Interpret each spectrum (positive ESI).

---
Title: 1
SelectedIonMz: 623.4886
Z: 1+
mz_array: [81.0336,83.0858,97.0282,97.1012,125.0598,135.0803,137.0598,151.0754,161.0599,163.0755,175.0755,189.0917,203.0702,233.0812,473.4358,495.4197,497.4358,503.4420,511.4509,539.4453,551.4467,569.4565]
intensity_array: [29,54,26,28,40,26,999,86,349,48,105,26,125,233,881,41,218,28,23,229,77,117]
Losses from the precursor: 3 H2O to 569.4565. Fragment formulas: 473.4358 C32H57O2+, 161.0599 C10H9O2+, 137.0598 C8H9O2+. C37H67O7+; most likely C37H66O7 as [M+H]+. No structure assigned. Retention time: 574 s.

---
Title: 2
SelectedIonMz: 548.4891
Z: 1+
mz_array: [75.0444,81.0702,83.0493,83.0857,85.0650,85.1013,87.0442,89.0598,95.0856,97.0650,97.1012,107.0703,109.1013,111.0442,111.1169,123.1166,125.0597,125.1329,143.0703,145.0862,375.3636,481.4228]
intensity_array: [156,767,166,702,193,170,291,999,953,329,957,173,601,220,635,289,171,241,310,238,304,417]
Tentative formulas, best first: C31H66NO6+, score 0.80. The first would be C31H62O6 as [M+NH4]+. Assuming C31H66NO6+: fragments: 97.1012 C7H13+, 95.0856 C7H11+, 81.0702 C6H9+. Retention time: 575 s.

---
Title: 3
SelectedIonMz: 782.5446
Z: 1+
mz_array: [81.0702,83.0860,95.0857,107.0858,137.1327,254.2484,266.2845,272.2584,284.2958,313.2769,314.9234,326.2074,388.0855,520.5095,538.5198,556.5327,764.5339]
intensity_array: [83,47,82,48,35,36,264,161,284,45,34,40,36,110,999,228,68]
By mass alone: 95.0857 C7H11+, 81.0702 C6H9+. Retention time: 586 s.

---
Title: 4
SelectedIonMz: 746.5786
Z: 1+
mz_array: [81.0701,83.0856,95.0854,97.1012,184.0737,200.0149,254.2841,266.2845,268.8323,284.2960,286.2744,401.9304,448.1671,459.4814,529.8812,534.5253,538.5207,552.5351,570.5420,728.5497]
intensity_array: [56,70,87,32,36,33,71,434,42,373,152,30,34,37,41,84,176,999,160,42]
Tentative formulas, best first: C41H80NO10+, score 0.69. The first would be C41H79NO10 as [M+H]+. Assuming C41H80NO10+: fragment formulas: 552.5351 C35H70NO3+, 538.5207 C34H68NO3+, 286.2744 C17H36NO2+, 284.2960 C18H38NO+, 266.2845 C18H36N+, 95.0854 C7H11+. Retention time: 599 s.

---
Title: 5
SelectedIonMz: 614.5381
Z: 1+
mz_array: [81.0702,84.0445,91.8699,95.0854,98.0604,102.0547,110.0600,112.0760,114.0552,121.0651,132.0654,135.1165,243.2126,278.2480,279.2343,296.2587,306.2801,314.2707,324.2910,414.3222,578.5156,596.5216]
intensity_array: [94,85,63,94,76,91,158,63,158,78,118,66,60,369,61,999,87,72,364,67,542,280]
Losses from the precursor: 2 H2O to 578.5156. Main product ions: 578.5156 C36H68NO4+, 324.2910 C20H38NO2+, 296.2587 C18H34NO2+, 278.2480 C18H32NO+. Tentatively the lipid Cer 36:1;O5 (C36H71NO6, [M+H]+). Retention time: 607 s.

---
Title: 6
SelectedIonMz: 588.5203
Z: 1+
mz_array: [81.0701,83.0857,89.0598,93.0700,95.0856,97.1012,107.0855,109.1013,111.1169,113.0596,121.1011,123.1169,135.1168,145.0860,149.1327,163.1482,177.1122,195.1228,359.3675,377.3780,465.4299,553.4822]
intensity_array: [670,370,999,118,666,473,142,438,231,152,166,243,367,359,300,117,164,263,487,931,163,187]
Losses from the precursor: H2O + NH3 to 553.4822. Fragments: 135.1168 C10H15+, 109.1013 C8H13+, 97.1012 C7H13+, 95.0856 C7H11+, 83.0857 C6H11+, 81.0701 C6H9+. C34H70NO6+; most likely C34H66O6 as [M+NH4]+. No structure assigned. Retention time: 608 s.

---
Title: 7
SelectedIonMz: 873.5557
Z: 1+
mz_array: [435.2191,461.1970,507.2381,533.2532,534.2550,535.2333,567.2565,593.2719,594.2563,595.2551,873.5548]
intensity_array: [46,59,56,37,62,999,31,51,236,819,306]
Assigned ions: 595.2551 C34H35N4O6+, 535.2333 C32H31N4O4+, 507.2381 C31H31N4O3+, 435.2191 C28H27N4O+. C54H73N4O6+; most likely C54H72N4O6 as [M+H]+. No structure assigned. Class: Tetrapyrroles and derivatives. Retention time: 671 s.
Candidates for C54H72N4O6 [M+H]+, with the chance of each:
  CCC1=C(C)c2cc3[nH]c(cc4nc(c5c6[nH]c(cc1n2)c(C)c6C(=O)C5C(=O)OC)C(CCC(=O)OCC=C(C)CCCC(C)CCCC(C)CCCC(C)C)C4C)c(C)c3C=O 0.30
  C=CC1=C(C)C2=NC1=CC1=NC(=CC3=C(C)C4=C(O)C(O)(C(=O)OC)C(=C5NC(=C2)CC5CCC(=O)OCC=C(C)CCCC(C)CCCC(C)CCCC(C)C)C4=N3)C(CC)=C1C 0.05
  none of these 0.65

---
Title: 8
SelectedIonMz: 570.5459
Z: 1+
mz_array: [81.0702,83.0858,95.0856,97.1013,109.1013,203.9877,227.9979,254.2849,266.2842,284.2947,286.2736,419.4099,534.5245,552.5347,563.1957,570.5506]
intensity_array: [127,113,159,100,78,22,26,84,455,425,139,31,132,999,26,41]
Losses from the precursor: H2O to 552.5347, 2 H2O to 534.5245. Assigned ions: 552.5347 C35H70NO3+, 534.5245 C35H68NO2+, 286.2736 C17H36NO2+, 284.2947 C18H38NO+, 266.2842 C18H36N+, 95.0856 C7H11+. Tentatively the lipid Cer 35:0;O3 (C35H71NO4, [M+H]+). Retention time: 686 s.

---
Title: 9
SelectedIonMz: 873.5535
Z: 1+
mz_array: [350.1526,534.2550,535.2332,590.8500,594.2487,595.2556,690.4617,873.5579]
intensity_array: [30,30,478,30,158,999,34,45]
Main product ions: 595.2556 C34H35N4O6+, 535.2332 C32H31N4O4+. C54H73N4O6+; most likely C54H72N4O6 as [M+H]+. No structure assigned. Class: Tetrapyrroles and derivatives. Retention time: 698 s.
Candidates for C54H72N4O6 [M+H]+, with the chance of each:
  CCC1=C(C)c2cc3[nH]c(cc4nc(c5c6[nH]c(cc1n2)c(C)c6C(=O)C5C(=O)OC)C(CCC(=O)OCC=C(C)CCCC(C)CCCC(C)CCCC(C)C)C4C)c(C)c3C=O 0.30
  C=CC1=C(C)C2=NC1=CC1=NC(=CC3=C(C)C4=C(O)C(O)(C(=O)OC)C(=C5NC(=C2)CC5CCC(=O)OCC=C(C)CCCC(C)CCCC(C)CCCC(C)C)C4=N3)C(CC)=C1C 0.05
  none of these 0.65

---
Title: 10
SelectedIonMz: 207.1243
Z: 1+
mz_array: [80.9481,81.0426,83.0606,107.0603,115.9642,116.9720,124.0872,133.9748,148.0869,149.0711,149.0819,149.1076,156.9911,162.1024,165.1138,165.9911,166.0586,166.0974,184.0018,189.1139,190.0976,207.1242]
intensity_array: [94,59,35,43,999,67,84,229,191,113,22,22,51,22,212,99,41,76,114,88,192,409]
Losses from the precursor: NH3 to 190.0976, C2H2O to 165.1138. Best ion formula, uncertain: C10H15N4O+. This spectrum alone may not be enough to confirm it. Much of the strong signal is not assigned to this ion. Retention time: 823 s.

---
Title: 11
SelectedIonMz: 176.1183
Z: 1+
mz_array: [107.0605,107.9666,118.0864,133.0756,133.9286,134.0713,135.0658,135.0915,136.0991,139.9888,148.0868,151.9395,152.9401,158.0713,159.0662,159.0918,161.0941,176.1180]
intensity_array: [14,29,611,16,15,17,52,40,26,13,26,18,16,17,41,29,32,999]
Best ion formula, uncertain: C10H14N3+. This spectrum alone may not be enough to confirm it. Retention time: 824 s.

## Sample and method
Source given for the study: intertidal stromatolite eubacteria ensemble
Mass spectrometer: Q Exactive
Preparation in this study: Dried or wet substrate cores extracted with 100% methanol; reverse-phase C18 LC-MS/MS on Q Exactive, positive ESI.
Sample: material: stromatolite substrate core; method: C18 reverse phase, positive ESI, Q Exactive; time: day 2; setting: Middle of pool; core depth: bottom; extract: methanol (100%)
Study: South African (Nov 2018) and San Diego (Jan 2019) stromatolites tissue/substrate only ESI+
